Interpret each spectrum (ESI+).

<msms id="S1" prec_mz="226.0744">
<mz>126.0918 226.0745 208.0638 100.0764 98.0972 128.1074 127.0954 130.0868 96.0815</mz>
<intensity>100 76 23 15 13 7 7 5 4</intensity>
<ann>"C7H12NO+ (H4O4S lost)" "precursor" "C7H14NO4S+ (H2O lost)" "C5H10NO+ methylene-morpholinium" "C6H12N+" "C7H14NO+ (H2O4S lost)" "" "C6H12NO2+ (*C(O)CN1CCOCC1)" "C6H10N+"</ann>
</msms>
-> [M+H]+ of C7H15NO5S, probably 2-Hydroxy-3-morpholinopropanesulfonic acid, O=S(=O)(O)CC(O)CN1CCOCC1. Class: Oxazinanes. Estimated probability 0.77. tR 17 s.
Chance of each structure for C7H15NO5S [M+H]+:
  2-Hydroxy-3-morpholinopropanesulfonic acid, O=S(=O)(O)CC(O)CN1CCOCC1 (0.77)
  something else (0.23)

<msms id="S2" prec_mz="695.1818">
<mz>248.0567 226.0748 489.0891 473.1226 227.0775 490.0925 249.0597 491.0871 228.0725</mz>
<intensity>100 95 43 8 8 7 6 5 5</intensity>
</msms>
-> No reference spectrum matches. Formula candidates: C25H36N4O17P+, score 0.09. tR 19 s.

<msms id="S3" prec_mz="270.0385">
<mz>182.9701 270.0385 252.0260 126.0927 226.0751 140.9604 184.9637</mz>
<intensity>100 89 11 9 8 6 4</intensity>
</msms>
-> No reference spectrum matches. Formula candidates: C7H13NO8P+, score 0.71. The first would be C7H12NO8P as [M+H]+. tR 16 s.

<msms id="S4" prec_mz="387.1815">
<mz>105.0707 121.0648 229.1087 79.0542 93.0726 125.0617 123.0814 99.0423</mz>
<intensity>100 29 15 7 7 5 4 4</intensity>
<ann>"C8H9+" "" "C11H17O5+" "C6H7+" "" "" "C8H11O+" ""</ann>
</msms>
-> Likely formula C22H26O6 ([M+H]+, ion C22H27O6+). Estimated probability 0.88. tR 317 s.
Chance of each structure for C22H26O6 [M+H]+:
  Cc1ccc(C2OC3COC(c4ccc(C)cc4)OC3C(C(O)CO)O2)cc1 (0.51)
  Cc1ccc(C2OCC(C3OC(c4ccc(C)cc4)OC3C(O)CO)O2)cc1 (0.05)
  Cc1ccc(C2OCC(C(O)C(O)C3COC(c4ccc(C)cc4)O3)O2)cc1 (0.04)
  something else (0.40)

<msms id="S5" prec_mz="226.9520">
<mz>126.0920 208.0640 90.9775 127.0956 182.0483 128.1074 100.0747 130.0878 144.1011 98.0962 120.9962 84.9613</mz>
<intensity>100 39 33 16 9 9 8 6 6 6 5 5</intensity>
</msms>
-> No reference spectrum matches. No formula scored well. tR 14 s.

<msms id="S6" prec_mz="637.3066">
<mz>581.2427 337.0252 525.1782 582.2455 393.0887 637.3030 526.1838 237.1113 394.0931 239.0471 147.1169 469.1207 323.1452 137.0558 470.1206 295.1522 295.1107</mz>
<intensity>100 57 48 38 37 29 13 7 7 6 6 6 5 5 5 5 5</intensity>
<ann>"C29H43O8P2+ (C4H8 lost)" "C11H15O8P2+" "" "" "C15H23O8P2+" "precursor" "" "" "" "C11H12O4P+" "C11H15+" "C21H27O8P2+" "C24H19O+" "" "" "" "C15H20O4P+"</ann>
</msms>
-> Best ion formula, uncertain: C33H51O8P2+. Estimated probability 0.58. tR 488 s.
Chance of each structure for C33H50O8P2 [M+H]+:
  CC(C)(C)c1ccc(OP2(=O)OCC3(CO2)COP(=O)(Oc2ccc(C(C)(C)C)cc2C(C)(C)C)OC3)c(C(C)(C)C)c1 (0.47)
  something else (0.53)

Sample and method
Sample origin: Ceratotherium simum simum
Mass spectrometer: maXis
Study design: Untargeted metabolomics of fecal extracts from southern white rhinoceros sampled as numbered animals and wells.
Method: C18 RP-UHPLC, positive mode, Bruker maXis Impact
Material: feces
Extract: methanol
Title: SD Zoo - TheWilds - Maxis
Keywords: Rhino, fecal
